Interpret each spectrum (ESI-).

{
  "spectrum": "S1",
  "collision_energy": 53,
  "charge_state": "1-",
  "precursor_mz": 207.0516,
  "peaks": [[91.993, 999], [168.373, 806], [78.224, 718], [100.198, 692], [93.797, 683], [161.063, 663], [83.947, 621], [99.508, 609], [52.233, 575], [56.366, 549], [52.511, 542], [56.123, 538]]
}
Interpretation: Best ion formula, uncertain: C7H11O7-. A better scan would help confirm this. Much of the strong signal is not assigned to this ion. RT = 14.6 min

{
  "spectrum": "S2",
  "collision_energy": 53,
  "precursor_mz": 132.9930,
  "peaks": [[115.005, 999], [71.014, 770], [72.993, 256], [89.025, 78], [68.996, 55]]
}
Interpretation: Low-mass fragments fit 71.014 C3H3O2-. The spectrum may be mixed. RT = 14.7 min

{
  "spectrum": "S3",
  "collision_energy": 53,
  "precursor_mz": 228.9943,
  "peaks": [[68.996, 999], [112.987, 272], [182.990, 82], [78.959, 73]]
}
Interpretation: Best ion formula, uncertain: C4H3F6O4-. RT = 14.7 min

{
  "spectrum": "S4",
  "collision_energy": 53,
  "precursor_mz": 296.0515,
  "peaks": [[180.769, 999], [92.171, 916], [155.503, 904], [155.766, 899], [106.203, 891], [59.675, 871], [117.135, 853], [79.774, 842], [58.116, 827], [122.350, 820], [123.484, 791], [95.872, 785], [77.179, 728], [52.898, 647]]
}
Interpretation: Best ion formula, uncertain: C7H16NNaO8P-. This ion alone may not settle the call. Much of the strong signal is not assigned to this ion. RT = 14.7 min

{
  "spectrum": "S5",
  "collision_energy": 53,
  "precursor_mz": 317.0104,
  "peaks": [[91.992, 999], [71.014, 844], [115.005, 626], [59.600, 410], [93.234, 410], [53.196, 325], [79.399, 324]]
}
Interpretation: Best ion formula, uncertain: C12H11Cl2N2O4-. A better scan would help confirm this. RT = 14.7 min

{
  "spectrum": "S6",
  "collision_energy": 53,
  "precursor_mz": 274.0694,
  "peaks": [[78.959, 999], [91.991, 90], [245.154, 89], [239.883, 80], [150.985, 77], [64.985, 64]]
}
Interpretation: Best ion formula, uncertain: C7H17NO8P-. A better scan would help confirm this. RT = 14.7 min

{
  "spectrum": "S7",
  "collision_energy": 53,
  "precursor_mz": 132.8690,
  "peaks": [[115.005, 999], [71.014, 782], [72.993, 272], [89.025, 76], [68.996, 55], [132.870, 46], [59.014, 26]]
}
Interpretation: Unknown. The spectrum may be mixed. RT = 14.8 min

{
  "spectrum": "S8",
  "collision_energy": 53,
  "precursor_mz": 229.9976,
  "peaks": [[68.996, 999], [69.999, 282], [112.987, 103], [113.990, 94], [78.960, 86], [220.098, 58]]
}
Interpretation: Best ion formula, uncertain: C4H3F6O4-. What was isolated is the M+1 isotope of that ion. RT = 14.8 min

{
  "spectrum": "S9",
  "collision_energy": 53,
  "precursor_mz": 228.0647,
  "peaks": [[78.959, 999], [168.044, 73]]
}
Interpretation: [M+HCOO]- of C5H14NO4P, probably Phosphocholine, C[N+](C)(C)CCOP(=O)([O-])O. RT = 14.8 min.
Candidates, with the chance of each: Phosphocholine, C[N+](C)(C)CCOP(=O)([O-])O as [M+HCOO]-, p=0.86 | Demanyl phosphate, CN(C)CCOP(=O)(O)O as [M+CH3COO]-, p=0.03 | other, p=0.11

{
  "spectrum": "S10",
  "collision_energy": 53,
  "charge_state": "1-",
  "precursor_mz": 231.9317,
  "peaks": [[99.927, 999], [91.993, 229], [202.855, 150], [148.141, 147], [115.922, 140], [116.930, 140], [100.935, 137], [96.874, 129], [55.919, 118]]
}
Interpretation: Reads as inorganic or metal-containing ion. RT = 14.8 min

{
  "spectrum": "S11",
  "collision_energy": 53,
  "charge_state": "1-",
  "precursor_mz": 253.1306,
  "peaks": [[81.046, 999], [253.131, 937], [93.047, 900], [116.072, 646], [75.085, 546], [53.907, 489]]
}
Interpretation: Best ion formula, uncertain: C11H17N4O3-. Class: Carboxylic acids and derivatives. RT = 14.9 min.
Candidates for C11H18N4O3 [M-H]-, with the chance of each: histidyl-dl-valine, CC(C)C(NC(=O)C(N)Cc1cnc[nH]1)C(=O)O, p=0.30 | valylhistidine, CC(C)C(N)C(=O)NC(Cc1cnc[nH]1)C(=O)O, p=0.04 | other, p=0.66

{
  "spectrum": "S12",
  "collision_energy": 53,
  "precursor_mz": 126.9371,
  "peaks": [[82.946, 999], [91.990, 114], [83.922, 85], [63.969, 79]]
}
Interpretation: Reads as inorganic or metal-containing ion. RT = 14.9 min

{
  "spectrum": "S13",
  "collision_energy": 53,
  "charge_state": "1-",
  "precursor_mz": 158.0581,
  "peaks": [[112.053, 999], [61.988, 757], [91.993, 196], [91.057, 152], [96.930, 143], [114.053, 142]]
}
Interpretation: Best ion formula, uncertain: C3H13NO4P-. RT = 14.9 min

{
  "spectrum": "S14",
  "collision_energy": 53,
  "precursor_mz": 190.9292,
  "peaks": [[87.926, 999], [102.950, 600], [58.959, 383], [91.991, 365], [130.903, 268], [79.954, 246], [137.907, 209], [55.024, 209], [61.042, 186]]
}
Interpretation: Reads as inorganic or metal-containing ion. RT = 14.9 min

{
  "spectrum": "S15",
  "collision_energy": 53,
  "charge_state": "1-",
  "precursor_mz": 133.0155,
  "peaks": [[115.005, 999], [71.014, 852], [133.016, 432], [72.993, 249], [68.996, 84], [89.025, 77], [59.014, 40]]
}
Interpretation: Best ion formula, uncertain: C5HN4O-. A better scan would help confirm this. RT = 15.0 min

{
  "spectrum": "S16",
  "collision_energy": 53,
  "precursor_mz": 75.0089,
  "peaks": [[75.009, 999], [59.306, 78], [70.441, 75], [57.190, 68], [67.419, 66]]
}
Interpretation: Best ion formula, uncertain: C2H3O3-. May be an in-source fragment. RT = 15.0 min

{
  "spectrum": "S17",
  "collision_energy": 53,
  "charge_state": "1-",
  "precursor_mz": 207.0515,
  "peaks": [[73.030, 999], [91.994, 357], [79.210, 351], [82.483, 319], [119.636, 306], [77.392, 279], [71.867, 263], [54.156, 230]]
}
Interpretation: Composition C7H11O7-; not identified further. A better scan would help confirm this. Much of the strong signal is not assigned to this ion. RT = 15.0 min

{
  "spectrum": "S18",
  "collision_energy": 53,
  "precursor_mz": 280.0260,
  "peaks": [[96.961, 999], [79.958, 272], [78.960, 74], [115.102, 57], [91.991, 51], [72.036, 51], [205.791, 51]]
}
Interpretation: Reads as inorganic or metal-containing ion. RT = 15.0 min

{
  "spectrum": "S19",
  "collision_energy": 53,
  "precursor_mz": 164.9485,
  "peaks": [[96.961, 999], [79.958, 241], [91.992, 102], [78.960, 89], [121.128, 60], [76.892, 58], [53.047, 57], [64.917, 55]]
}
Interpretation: Reads as inorganic or metal-containing ion. RT = 15.0 min

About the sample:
Acquired on: Thermo Q Exactive Orbitrap
Study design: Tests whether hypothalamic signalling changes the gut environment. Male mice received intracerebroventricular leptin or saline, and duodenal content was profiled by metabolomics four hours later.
This injection: run type: pooled QC; material: Duodenum; sample source: Quality Control; treatment group: Quality Control
Study: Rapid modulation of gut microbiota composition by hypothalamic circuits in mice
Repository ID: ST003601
